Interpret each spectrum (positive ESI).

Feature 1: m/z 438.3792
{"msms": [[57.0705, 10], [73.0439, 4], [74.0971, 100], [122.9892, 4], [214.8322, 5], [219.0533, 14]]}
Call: Low-mass fragments fit 74.0971 C4H12N+, 57.0705 C4H9+. No formula scored well. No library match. Observed at 9.6 min.

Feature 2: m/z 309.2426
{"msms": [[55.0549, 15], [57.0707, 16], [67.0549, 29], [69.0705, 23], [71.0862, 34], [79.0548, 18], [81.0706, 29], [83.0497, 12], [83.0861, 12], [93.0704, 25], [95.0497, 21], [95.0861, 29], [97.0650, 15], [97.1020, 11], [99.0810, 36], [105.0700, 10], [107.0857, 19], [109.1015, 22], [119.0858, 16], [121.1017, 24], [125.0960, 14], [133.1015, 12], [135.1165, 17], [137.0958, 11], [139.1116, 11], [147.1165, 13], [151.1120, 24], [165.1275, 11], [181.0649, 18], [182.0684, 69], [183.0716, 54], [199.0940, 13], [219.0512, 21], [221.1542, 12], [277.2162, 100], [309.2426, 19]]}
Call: Ion formula C19H33O3+; adduct and structure open. Estimated probability 0.99. Observed at 9.1 min.
Fragment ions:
- 55.0549 = C4H7+
- 57.0707 = C4H9+
- 67.0549 = C5H7+
- 69.0705 = C5H9+
- 71.0862 = C5H11+
- 79.0548 = C6H7+
- 81.0706 = C6H9+
- 83.0497 = C5H7O+
- 83.0861 = C6H11+
- 93.0704 = C7H9+
- 95.0497 = C6H7O+
- 95.0861 = C7H11+
- 97.0650 = C6H9O+
- 97.1020 = C7H13+
- 99.0810 = C6H11O+
- 105.0700 = C8H9+
- 107.0857 = C8H11+
- 109.1015 = C8H13+
- 119.0858 = C9H11+
- 121.1017 = C9H13+
- 125.0960 = C8H13O+
- 133.1015 = C10H13+
- 135.1165 = C10H15+
- 137.0958 = C9H13O+
- 139.1116 = C9H15O+
- 147.1165 = C11H15+
- 151.1120 = C10H15O+
- 165.1275 = C11H17O+
- 221.1542 = C14H21O2+ loss of C5H12O
- 309.2426 = precursor

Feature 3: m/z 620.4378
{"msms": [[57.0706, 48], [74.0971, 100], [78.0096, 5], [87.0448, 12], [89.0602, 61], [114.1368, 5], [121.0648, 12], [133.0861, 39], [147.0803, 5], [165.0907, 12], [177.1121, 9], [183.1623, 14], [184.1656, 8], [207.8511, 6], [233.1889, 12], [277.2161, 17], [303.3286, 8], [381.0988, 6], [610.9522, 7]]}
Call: Ion formula C32H62NO10+; adduct and structure open. A better scan would help confirm this. Estimated probability 0.98. Observed at 10.0 min.
Fragment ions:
- 57.0706 = C4H9+
- 87.0448 = C4H7O2+
- 89.0602 = C4H9O2+
- 121.0648 = C8H9O+
- 133.0861 = C6H13O3+
- 147.0803 = C10H11O+
- 165.0907 = C10H13O2+
- 177.1121 = C8H17O4+

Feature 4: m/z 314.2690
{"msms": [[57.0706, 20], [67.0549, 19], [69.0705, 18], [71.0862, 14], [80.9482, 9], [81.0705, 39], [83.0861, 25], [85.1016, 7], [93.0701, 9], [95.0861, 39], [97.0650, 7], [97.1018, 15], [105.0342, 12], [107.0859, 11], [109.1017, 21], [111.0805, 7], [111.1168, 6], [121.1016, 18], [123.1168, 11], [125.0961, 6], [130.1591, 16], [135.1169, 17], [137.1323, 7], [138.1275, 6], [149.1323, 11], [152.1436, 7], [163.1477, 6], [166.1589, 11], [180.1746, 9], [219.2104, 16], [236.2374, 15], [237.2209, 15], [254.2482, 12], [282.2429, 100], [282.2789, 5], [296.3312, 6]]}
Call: C18H36NO3+; most likely C18H35NO3 as [M+H]+. No structure assigned. Estimated probability 0.87. Observed at 10.2 min.
Fragment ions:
- 57.0706 = C4H9+
- 67.0549 = C5H7+
- 69.0705 = C5H9+
- 71.0862 = C5H11+
- 81.0705 = C6H9+
- 83.0861 = C6H11+
- 85.1016 = C6H13+
- 93.0701 = C7H9+
- 95.0861 = C7H11+
- 97.0650 = C6H9O+
- 97.1018 = C7H13+
- 105.0342 = C7H5O+
- 107.0859 = C8H11+
- 109.1017 = C8H13+
- 111.0805 = C7H11O+
- 111.1168 = C8H15+
- 121.1016 = C9H13+
- 123.1168 = C9H15+
- 125.0961 = C8H13O+
- 130.1591 = C8H20N+
- 135.1169 = C10H15+
- 137.1323 = C10H17+
- 138.1275 = C9H16N+
- 149.1323 = C11H17+
- 152.1436 = C10H18N+
- 166.1589 = C11H20N+
- 180.1746 = C12H22N+
- 236.2374 = C16H30N+ loss of C2H6O3
- 254.2482 = C16H32NO+ loss of C2H4O2
- 282.2429 = C17H32NO2+ loss of CH4O

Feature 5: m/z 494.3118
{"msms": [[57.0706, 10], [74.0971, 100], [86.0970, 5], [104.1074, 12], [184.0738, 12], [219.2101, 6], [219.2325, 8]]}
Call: Tentative formulas, best first: C27H44NO7+, score 0.53. Assuming C27H44NO7+: fragments: 104.1074 C5H14NO+, 86.0970 C5H12N+, 74.0971 C4H12N+, 57.0706 C4H9+. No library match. Observed at 9.5 min.

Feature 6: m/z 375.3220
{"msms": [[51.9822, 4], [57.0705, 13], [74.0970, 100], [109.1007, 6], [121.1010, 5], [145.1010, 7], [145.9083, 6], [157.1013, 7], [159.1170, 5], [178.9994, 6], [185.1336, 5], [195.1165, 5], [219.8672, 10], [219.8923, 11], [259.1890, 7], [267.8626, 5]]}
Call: Low-mass fragments fit 159.1170 C12H15+, 157.1013 C12H13+, 74.0970 C4H12N+, 57.0705 C4H9+. Tentative formulas, best first: C20H43N2O4+, score 0.46. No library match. Observed at 9.2 min.

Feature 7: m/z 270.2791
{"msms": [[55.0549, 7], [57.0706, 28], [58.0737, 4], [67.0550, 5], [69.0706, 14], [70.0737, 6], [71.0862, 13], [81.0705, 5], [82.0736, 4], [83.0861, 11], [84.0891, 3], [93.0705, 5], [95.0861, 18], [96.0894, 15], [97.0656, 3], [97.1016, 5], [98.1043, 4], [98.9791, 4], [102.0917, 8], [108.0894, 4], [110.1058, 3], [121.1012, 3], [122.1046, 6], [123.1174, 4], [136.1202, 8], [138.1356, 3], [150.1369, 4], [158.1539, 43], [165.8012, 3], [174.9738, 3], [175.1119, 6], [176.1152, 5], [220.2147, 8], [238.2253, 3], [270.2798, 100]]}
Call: Best ion formula, uncertain: C17H36NO+. This spectrum alone may not be enough to confirm it. Estimated probability 0.81. Observed at 10.5 min.
Fragment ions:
- 55.0549 = C4H7+
- 57.0706 = C4H9+
- 67.0550 = C5H7+
- 69.0706 = C5H9+
- 71.0862 = C5H11+
- 81.0705 = C6H9+
- 83.0861 = C6H11+
- 93.0705 = C7H9+
- 95.0861 = C7H11+
- 97.0656 = C6H9O+
- 97.1016 = C7H13+
- 102.0917 = C5H12NO+
- 121.1012 = C9H13+
- 123.1174 = C9H15+
- 158.1539 = C9H20NO+
- 270.2798 = precursor

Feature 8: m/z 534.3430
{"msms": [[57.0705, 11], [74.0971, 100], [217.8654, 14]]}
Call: Low-mass fragments fit 74.0971 C4H12N+, 57.0705 C4H9+. No formula scored well. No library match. Observed at 9.3 min.

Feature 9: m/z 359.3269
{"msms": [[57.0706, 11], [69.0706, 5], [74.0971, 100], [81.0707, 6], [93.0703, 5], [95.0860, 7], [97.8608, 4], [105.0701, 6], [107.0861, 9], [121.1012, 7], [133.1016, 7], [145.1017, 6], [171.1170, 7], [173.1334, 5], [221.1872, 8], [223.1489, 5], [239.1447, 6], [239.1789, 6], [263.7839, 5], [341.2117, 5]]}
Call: Best ion formula, uncertain: C20H43N2O3+. This spectrum alone may not be enough to confirm it. Estimated probability 0.66. Observed at 9.6 min.
Fragment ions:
- 57.0706 = C4H9+
- 69.0706 = C5H9+
- 74.0971 = C4H12N+
- 81.0707 = C6H9+
- 93.0703 = C7H9+
- 95.0860 = C7H11+
- 105.0701 = C8H9+
- 107.0861 = C8H11+
- 121.1012 = C9H13+
- 133.1016 = C10H13+
- 145.1017 = C11H13+
- 171.1170 = C13H15+
- 173.1334 = C13H17+
- 221.1872 = C10H25N2O3+

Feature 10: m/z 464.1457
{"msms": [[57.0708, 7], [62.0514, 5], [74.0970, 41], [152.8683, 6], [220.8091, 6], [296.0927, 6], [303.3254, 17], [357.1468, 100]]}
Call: Tentative formulas, best first: C24H22N3O7+, score 0.51. If right, neutral C24H21N3O7, [M+H]+. Assuming C24H22N3O7+: main product ions: 296.0927 C17H14NO4+, 74.0970 C4H12N+, 57.0708 C4H9+. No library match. Observed at 11.8 min.

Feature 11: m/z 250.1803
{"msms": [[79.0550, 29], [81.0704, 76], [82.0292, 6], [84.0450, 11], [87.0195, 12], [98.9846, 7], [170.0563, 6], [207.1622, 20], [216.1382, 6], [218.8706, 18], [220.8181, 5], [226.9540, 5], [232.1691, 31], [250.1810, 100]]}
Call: C15H24NO2+; most likely C15H23NO2 as [M+H]+. No structure assigned. Estimated probability 0.79. Observed at 9.2 min.
Fragment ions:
- 79.0550 = C6H7+
- 81.0704 = C6H9+
- 82.0292 = C4H4NO+
- 84.0450 = C4H6NO+
- 207.1622 = C13H21NO+•
- 216.1382 = C14H18NO+ loss of CH6O
- 250.1810 = precursor

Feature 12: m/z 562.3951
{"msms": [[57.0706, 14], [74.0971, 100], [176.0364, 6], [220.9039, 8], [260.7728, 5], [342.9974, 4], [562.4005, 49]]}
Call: Ion formula C29H56NO9+; adduct and structure open. A better scan would help confirm this. Estimated probability 0.96. Observed at 10.0 min.
Fragment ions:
- 57.0706 = C4H9+
- 562.4005 = precursor

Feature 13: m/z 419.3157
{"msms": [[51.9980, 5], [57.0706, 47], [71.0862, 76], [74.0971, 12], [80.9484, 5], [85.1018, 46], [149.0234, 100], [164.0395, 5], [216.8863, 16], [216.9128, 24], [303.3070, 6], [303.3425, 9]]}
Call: C26H43O4+; most likely C26H42O4 as [M+H]+. No structure assigned. Estimated probability 0.95. Observed at 10.6 min.
Fragment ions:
- 57.0706 = C4H9+
- 71.0862 = C5H11+
- 85.1018 = C6H13+
- 149.0234 = C8H5O3+
Structure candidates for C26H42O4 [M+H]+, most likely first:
- 30% Diisononyl phthalate, CC(C)CCCCCCOC(=O)c1ccccc1C(=O)OCCCCCCC(C)C
- 5% Bis(3,5,5-trimethylhexyl) phthalate, CC(CCOC(=O)c1ccccc1C(=O)OCCC(C)CC(C)(C)C)CC(C)(C)C
- 3% bis(2,4-dimethylheptyl) benzene-1,2-dicarboxylate, CCCC(C)CC(C)COC(=O)c1ccccc1C(=O)OCC(C)CC(C)CCC
- 62% not listed

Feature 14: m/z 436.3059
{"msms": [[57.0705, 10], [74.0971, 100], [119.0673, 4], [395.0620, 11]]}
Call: Tentative formulas, best first: C25H42NO5+, score 0.81. Assuming C25H42NO5+: assigned ions: 74.0971 C4H12N+, 57.0705 C4H9+. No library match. Observed at 9.8 min.

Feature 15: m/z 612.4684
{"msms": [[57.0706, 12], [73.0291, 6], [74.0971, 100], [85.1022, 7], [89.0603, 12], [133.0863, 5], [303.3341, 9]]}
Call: Best ion formula, uncertain: C31H66NO10+. This spectrum alone may not be enough to confirm it. Estimated probability 0.65. Observed at 11.1 min.
Fragment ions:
- 57.0706 = C4H9+
- 73.0291 = C3H5O2+
- 85.1022 = C6H13+
- 89.0603 = C4H9O2+
- 133.0863 = C6H13O3+

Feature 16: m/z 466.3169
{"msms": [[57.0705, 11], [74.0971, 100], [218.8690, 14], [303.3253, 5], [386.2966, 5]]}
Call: Best ion formula, uncertain: C26H44NO6+. Another ion of the same compound would help confirm this. Estimated probability 0.89. Observed at 9.7 min.
Fragment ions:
- 57.0705 = C4H9+

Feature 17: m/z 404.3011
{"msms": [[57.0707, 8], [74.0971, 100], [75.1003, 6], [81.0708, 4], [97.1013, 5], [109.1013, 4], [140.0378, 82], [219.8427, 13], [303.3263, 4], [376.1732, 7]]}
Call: Best ion formula, uncertain: C21H42NO6+. Estimated probability 0.54. Observed at 9.9 min.
Fragment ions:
- 57.0707 = C4H9+
- 74.0971 = C4H12N+
- 81.0708 = C6H9+
- 97.1013 = C7H13+
- 109.1013 = C8H13+

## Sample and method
Source given for the study: environmental samples
Mass spectrometer: Q Exactive HF
Preparation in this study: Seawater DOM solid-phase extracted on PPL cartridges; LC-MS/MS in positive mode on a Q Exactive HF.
Study design: Dissolved organic matter extracted from seawater by PPL solid-phase extraction was profiled by untargeted LC-MS/MS in positive mode. Samples include ocean casts and shipboard incubation experiments (E1-E3) with time zero and final or later time points.
This injection: extract: PPL solid-phase extraction; method: LC-MS/MS positive mode, Q Exactive HF; setting: ocean cast 43; material: seawater dissolved organic matter
Data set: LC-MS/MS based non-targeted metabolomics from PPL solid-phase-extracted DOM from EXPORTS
